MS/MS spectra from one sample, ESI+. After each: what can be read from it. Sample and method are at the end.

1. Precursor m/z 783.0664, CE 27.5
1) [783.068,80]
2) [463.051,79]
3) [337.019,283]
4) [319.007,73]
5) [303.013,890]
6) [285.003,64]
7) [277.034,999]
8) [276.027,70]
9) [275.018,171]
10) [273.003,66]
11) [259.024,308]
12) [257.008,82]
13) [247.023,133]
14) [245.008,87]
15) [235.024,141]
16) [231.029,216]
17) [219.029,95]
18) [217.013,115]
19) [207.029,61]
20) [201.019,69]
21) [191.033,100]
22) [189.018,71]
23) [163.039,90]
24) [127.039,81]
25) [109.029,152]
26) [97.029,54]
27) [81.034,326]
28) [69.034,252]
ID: Ion C34H23O22+, likely [M+H]+ of C34H22O22; structure open. Likely class: Tannins.
Annotated peaks: m/z 69.034 C4H5O+; m/z 81.034 C5H5O+; m/z 97.029 C5H5O2+; m/z 109.029 C6H5O2+; m/z 127.039 C6H7O3+; m/z 163.039 C9H7O3+; m/z 191.033 C10H7O4+; m/z 207.029 C10H7O5+; m/z 219.029 C11H7O5+; m/z 231.029 C12H7O5+; m/z 235.024 C11H7O6+; m/z 247.023 C12H7O6+; m/z 259.024 C13H7O6+; m/z 275.018 C13H7O7+; m/z 277.034 C13H9O7+; m/z 337.019 C14H9O10+; m/z 463.051 C20H15O13+; m/z 783.068 C34H23O22+ precursor

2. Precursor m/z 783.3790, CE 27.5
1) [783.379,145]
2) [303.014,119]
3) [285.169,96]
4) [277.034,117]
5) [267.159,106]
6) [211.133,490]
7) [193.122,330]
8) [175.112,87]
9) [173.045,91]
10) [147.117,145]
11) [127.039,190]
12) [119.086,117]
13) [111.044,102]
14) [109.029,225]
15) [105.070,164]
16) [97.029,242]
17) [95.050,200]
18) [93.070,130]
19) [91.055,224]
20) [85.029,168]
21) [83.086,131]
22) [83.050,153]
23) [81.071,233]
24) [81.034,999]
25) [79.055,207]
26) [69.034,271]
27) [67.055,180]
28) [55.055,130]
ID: Low-mass fragments fit 173.045 C7H9O5+, 147.117 C11H15+, 127.039 C6H7O3+, 119.086 C9H11+, 111.044 C6H7O2+, 109.029 C6H5O2+, 105.070 C8H9+, 97.029 C5H5O2+, 95.050 C6H7O+, 93.070 C7H9+, 91.055 C7H7+, 85.029 C4H5O2+, 83.050 C5H7O+. Commonly read as 91.055 (benzyl or tropylium), though other structures fit. Formula: undetermined. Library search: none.

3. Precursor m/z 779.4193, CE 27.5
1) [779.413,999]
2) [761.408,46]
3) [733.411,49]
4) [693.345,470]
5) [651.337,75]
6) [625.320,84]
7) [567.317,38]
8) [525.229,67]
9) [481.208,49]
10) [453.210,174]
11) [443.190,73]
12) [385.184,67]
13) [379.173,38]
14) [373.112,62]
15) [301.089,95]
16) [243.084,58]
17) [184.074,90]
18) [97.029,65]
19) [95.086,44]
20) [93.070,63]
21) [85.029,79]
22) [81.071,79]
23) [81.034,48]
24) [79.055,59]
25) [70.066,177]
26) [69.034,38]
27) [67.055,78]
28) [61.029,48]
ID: Low-mass fragments fit 97.029 C5H5O2+, 95.086 C7H11+, 93.070 C7H9+. Formula: undetermined. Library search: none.

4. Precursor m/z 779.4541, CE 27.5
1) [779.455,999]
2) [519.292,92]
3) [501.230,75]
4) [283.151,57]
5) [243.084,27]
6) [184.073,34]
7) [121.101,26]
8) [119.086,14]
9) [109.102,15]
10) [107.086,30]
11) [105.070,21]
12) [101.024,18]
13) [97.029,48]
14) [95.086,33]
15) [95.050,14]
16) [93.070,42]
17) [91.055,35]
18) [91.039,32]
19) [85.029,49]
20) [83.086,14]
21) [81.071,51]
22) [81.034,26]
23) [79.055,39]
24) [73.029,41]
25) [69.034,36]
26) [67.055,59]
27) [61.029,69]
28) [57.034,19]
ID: Low-mass fragments fit 121.101 C9H13+, 119.086 C9H11+, 109.102 C8H13+, 107.086 C8H11+, 105.070 C8H9+, 101.024 C4H5O3+, 97.029 C5H5O2+, 95.050 C6H7O+, 93.070 C7H9+, 91.055 C7H7+, 91.039 C3H7O3+, 85.029 C4H5O2+. Commonly read as 91.055 (benzyl or tropylium), though other structures fit. Formula: undetermined. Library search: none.

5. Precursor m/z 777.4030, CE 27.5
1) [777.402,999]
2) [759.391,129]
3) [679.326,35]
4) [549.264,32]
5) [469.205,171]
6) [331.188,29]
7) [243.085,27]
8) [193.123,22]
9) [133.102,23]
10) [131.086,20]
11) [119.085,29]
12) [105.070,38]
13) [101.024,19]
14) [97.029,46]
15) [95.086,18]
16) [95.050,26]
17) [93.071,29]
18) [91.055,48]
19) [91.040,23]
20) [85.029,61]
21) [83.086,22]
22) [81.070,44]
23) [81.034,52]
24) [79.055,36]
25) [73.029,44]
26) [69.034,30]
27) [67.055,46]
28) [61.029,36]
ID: Low-mass fragments fit 133.102 C10H13+, 119.085 C9H11+, 105.070 C8H9+, 97.029 C5H5O2+, 95.050 C6H7O+, 85.029 C4H5O2+, 79.055 C6H7+. Formula: undetermined. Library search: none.

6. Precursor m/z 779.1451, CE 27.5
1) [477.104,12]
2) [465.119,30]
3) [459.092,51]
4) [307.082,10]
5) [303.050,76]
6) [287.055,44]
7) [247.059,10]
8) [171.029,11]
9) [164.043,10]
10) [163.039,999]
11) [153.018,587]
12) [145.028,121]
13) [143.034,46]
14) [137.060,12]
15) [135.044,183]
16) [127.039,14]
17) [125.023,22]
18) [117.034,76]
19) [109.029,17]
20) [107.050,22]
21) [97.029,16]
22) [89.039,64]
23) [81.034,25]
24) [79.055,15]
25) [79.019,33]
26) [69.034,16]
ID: Ion formula probably C37H31O19+. Likely class: Flavonoids.
Annotated peaks: m/z 89.039 C7H5+; m/z 117.034 C8H5O+; m/z 135.044 C8H7O2+; m/z 143.034 C6H7O4+; m/z 145.028 C9H5O2+; m/z 153.018 C7H5O4+; m/z 163.039 C9H7O3+; m/z 287.055 C15H11O6+; m/z 303.050 C15H11O7+; m/z 459.092 C22H19O11+

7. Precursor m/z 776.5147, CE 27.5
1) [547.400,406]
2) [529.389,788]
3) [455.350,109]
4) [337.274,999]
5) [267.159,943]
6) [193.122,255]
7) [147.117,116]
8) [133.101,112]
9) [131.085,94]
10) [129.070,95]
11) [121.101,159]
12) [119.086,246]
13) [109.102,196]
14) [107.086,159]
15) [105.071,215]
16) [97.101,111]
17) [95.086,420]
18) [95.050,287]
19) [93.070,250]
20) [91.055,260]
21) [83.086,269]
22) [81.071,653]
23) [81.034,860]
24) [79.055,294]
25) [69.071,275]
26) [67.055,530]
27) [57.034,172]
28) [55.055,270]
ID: Low-mass fragments fit 147.117 C11H15+, 133.101 C10H13+, 131.085 C10H11+, 129.070 C10H9+, 121.101 C9H13+, 119.086 C9H11+, 109.102 C8H13+, 107.086 C8H11+, 97.101 C7H13+, 95.086 C7H11+, 95.050 C6H7O+, 93.070 C7H9+. Formula: undetermined. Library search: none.

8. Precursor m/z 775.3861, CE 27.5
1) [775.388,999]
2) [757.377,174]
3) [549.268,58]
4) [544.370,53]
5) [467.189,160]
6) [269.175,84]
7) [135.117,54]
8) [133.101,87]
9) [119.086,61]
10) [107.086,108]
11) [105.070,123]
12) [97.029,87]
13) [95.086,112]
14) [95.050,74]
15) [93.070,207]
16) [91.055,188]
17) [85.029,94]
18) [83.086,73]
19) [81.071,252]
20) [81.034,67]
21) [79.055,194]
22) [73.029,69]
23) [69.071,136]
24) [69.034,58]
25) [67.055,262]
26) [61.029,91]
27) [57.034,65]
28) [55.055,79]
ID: Neutral losses: H2O to 757.377. Low-mass fragments fit 135.117 C10H15+, 133.101 C10H13+, 119.086 C9H11+, 107.086 C8H11+, 105.070 C8H9+, 97.029 C5H5O2+, 95.086 C7H11+, 95.050 C6H7O+, 93.070 C7H9+, 91.055 C7H7+, 81.034 C5H5O+. Commonly read as 91.055 (benzyl or tropylium), though other structures fit. Formula: undetermined. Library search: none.

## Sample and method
Study organism: Triadica sebifera
Instrument: Q Exactive
Project: Reference metabolome of Triadica sebifera, several tissues, redundant spectra removed
